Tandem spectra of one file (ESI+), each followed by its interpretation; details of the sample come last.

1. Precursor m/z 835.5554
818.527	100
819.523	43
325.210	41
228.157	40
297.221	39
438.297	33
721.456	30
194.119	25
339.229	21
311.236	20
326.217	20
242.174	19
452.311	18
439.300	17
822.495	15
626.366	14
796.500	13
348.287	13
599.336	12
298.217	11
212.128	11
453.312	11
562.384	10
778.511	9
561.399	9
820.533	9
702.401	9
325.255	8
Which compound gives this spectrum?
Ion C43H75N6O10+, likely [M+NH4]+ of C43H71N5O10; structure open. This ion alone may not settle the call. RT 7.0 min.
Peak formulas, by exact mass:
194.119: C11H16NO2+
212.128: C11H18NO3+
297.221: C21H29O+
298.217: C20H28NO+
311.236: C22H31O+
348.287: C17H38N3O4+
438.297: C23H40N3O5+
452.311: C24H42N3O5+
599.336: C27H47N6O9+
626.366: C31H52N3O10+
721.456: C41H61N4O7+
818.527: C43H72N5O10+ (loss of NH3)
819.523: C42H71N6O10+ (loss of CH4)

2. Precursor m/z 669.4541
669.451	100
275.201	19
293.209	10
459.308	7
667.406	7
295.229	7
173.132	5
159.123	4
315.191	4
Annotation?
By mass alone: 173.132 C13H17+, 159.123 C6H15N4O+. RT 9.5 min.

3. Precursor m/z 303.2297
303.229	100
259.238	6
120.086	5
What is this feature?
Ion formula probably C18H32NaO2+. A better scan would help confirm this. RT 8.1 min.

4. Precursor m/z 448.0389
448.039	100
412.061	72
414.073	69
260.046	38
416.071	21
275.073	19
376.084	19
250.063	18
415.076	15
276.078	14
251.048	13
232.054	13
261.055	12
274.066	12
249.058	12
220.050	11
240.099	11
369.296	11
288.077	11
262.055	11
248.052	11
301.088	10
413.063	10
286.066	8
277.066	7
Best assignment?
Likely metal adduct ion. RT 7.0 min.

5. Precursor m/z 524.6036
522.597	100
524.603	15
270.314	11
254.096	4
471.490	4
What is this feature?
Ion formula probably C36H76N+. What was isolated is the M+2 isotope of that ion. RT 10.8 min.

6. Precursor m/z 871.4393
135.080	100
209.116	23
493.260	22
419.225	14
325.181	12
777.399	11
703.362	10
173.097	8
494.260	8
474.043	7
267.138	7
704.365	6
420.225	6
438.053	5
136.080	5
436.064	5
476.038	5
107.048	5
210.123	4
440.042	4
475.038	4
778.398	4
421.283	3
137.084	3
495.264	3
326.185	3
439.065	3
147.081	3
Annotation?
Ion C54H63O10+, likely [M+H]+ of C54H62O10; structure open. RT 7.0 min.
Peak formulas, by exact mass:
107.048: C7H7O+
135.080: C9H11O+
173.097: C12H13O+
209.116: C12H17O3+
267.138: C18H19O2+
325.181: C21H25O3+
419.225: C20H35O9+
493.260: C30H37O6+
703.362: C45H51O7+
777.399: C48H57O9+ (loss of C6H6O)
Candidates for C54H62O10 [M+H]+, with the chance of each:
19% CC(C)(c1ccc(O)cc1)c1ccc(OCC(O)COc2ccc(C(C)(C)c3ccc(OCC(O)COc4ccc(C(C)(C)c5ccc(OCC(O)CO)cc5)cc4)cc3)cc2)cc1 (in silico)
81% none of these

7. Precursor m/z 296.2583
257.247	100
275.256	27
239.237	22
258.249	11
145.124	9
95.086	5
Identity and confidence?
Ion formula probably C18H34NO2+. RT 8.8 min.
Peak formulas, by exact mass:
95.086: C7H11+
239.237: C16H31O+ (loss of C2H3NO)
257.247: C16H33O2+ (loss of C2HN)

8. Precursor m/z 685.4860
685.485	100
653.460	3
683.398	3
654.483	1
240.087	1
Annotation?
Ion formula probably C44H66N2O2P+. RT 7.0 min.

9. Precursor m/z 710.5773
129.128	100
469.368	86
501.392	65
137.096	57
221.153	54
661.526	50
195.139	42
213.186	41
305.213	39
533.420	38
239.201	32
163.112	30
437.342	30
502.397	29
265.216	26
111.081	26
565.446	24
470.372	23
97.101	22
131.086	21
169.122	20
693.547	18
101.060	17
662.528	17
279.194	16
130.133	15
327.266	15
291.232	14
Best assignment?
Precursor loses NH3 to 693.547. By mass alone: 163.112 C11H15O+, 131.086 C10H11+, 97.101 C7H13+. RT 8.3 min.

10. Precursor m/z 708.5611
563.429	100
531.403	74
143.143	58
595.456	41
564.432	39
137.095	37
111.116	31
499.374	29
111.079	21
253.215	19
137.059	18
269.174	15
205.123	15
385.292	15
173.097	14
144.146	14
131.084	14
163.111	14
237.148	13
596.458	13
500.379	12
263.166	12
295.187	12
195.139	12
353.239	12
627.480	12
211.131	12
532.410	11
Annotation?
By mass alone: 111.116 C8H15+. RT 8.4 min.

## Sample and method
Source: Cyanobacteria
MS platform: maXis
Study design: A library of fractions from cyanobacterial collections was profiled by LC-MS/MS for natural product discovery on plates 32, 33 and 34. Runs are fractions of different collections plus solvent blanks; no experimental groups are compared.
Title: Cyanobacteria Plate 32 33 34
MassIVE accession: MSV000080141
